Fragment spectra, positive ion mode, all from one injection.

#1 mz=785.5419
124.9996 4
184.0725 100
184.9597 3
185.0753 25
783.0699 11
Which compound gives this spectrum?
Ion formula probably C42H78N2O9P+. Estimated probability 0.77. Eluted at 6.6 min.
Peak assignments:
  184.0725: C5H15NO4P+

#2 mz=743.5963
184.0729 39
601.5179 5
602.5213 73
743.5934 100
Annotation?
Candidate ion formulas, none certain: C50H79O4+, score 0.16. Eluted at 6.6 min.

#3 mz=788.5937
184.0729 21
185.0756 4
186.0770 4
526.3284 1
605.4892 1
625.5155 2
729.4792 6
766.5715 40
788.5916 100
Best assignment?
Ion formula probably C45H84NNaO6P+. Another ion of the same compound would help confirm this. Eluted at 6.7 min.

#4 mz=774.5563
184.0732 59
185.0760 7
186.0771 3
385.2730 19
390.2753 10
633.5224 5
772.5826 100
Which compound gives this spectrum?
Ion formula probably C42H81NO9P+. Eluted at 6.7 min.

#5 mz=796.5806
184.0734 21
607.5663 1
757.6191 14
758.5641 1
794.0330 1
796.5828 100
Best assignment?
Ion formula probably C45H83NO8P+. Estimated probability 0.81. Eluted at 6.8 min.
Peak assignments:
  184.0734: C5H15NO4P+
  796.5828: C45H83NO8P+ precursor

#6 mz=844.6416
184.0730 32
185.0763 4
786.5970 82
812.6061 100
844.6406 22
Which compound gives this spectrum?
Ion formula probably C47H91NO9P+. Estimated probability 0.59. Eluted at 7.1 min.
Peak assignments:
  184.0730: C5H15NO4P+
  786.5970: C44H85NO8P+
  844.6406: C47H91NO9P+ precursor

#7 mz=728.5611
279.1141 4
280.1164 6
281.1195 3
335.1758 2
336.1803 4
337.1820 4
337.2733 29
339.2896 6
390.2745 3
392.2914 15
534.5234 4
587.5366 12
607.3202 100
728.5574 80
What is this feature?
Ion formula probably C41H79NO7P+. A better scan would help confirm this. Eluted at 7.4 min.

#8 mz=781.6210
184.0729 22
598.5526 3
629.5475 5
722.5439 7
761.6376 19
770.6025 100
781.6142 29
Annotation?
Ion formula probably C43H87N2NaO6P+. A better scan would help confirm this. Much of the strong signal is not assigned to this ion. Eluted at 7.4 min.

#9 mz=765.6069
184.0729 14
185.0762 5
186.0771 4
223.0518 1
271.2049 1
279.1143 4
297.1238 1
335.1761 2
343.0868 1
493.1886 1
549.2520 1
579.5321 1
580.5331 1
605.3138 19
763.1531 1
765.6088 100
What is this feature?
Ion formula probably C41H86N2O8P+. A better scan would help confirm this. Eluted at 7.5 min.

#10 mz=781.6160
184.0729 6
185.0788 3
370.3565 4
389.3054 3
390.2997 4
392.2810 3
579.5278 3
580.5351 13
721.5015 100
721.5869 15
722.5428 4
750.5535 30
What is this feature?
Ion formula probably C43H87N2NaO6P+. A better scan would help confirm this. Much of the strong signal is not assigned to this ion. Eluted at 7.7 min.

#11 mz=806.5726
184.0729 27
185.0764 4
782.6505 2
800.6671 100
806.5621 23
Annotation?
Ion formula probably C46H81NO8P+. Much of the strong signal is not assigned to this ion. Eluted at 7.8 min.

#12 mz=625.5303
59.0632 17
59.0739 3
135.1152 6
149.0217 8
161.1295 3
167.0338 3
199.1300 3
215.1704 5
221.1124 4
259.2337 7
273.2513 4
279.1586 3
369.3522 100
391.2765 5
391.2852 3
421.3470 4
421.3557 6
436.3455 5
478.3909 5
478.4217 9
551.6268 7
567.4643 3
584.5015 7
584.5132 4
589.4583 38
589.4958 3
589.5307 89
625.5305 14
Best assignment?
Ion formula probably C40H69N2O3+. Another ion of the same compound would help confirm this. Eluted at 8.2 min.

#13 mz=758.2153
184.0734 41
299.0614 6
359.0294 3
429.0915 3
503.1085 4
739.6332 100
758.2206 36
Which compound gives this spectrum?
Reads as siloxane background ion. A better scan would help confirm this. Estimated probability 0.91. Eluted at 8.7 min.

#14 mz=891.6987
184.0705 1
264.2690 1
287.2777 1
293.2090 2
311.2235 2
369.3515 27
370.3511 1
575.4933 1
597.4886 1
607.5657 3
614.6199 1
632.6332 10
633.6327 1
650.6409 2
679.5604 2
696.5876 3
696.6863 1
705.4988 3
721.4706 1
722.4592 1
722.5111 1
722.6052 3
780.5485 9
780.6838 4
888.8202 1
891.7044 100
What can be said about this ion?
Ion formula probably C55H96NaO7+. Eluted at 8.9 min.
Peak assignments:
  369.3515: C27H45+
  891.7044: C55H96NaO7+ precursor

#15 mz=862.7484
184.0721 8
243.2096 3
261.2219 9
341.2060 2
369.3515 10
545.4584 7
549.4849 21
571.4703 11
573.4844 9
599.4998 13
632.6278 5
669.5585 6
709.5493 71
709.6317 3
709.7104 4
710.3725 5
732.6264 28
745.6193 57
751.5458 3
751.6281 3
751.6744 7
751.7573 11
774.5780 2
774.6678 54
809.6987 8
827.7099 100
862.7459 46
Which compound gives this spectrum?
Ion formula C53H100NO7+; adduct and structure open. A better scan would help confirm this. Estimated probability 0.92. Eluted at 9.0 min.
Peak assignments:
  261.2219: C18H29O+
  369.3515: C27H45+
  545.4584: C35H61O4+
  549.4849: C35H65O4+
  573.4844: C37H65O4+
  709.7104: C46H93O4+
  732.6264: C46H84O6+•
  745.6193: C46H83NO6+•
  751.6744: C47H91O6+
  774.6678: C49H90O6+•
  809.6987: C53H93O5+
  827.7099: C53H95O6+
  862.7459: C53H100NO7+ precursor

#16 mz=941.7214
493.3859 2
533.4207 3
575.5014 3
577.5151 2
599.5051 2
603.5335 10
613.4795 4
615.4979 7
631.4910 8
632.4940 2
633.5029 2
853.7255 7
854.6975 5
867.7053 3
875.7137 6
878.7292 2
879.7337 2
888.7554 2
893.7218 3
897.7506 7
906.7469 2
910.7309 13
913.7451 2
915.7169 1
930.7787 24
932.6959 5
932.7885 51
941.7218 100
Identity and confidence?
Ion formula probably C59H98NaO7+. Another ion of the same compound would help confirm this. Eluted at 9.0 min.

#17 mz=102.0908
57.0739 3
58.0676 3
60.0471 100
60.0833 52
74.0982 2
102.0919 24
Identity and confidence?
Ion formula probably C5H12NO+. Much of the strong signal is not assigned to this ion. Eluted at 9.2 min.

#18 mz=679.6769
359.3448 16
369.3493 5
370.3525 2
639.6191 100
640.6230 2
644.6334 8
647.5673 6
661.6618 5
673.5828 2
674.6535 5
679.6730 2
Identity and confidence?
Reads as inorganic or metal-containing ion. A better scan would help confirm this. Estimated probability 0.75. Eluted at 9.3 min.

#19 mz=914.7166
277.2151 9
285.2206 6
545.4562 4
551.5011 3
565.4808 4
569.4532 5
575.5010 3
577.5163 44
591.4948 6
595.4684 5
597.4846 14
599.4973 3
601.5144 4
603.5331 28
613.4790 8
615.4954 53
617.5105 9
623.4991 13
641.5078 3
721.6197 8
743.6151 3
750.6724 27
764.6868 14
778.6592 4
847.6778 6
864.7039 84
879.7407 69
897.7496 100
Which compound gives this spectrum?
Ion formula probably C59H96NO6+. Estimated probability 0.89. Eluted at 9.5 min.
Peak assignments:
  277.2151: C18H29O2+
  285.2206: C20H29O+
  545.4562: C35H61O4+
  565.4808: C35H65O5+
  569.4532: C37H61O4+
  577.5163: C37H69O4+
  595.4684: C39H63O4+
  597.4846: C39H65O4+
  603.5331: C39H71O4+
  613.4790: C39H65O5+
  615.4954: C39H67O5+
  617.5105: C39H69O5+
  623.4991: C41H67O4+
  750.6724: C50H88NO3+
  764.6868: C51H90NO3+
  847.6778: C55H91O6+
  864.7039: C55H94NO6+

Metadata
Source: Homo sapiens
Material: plasma
Study: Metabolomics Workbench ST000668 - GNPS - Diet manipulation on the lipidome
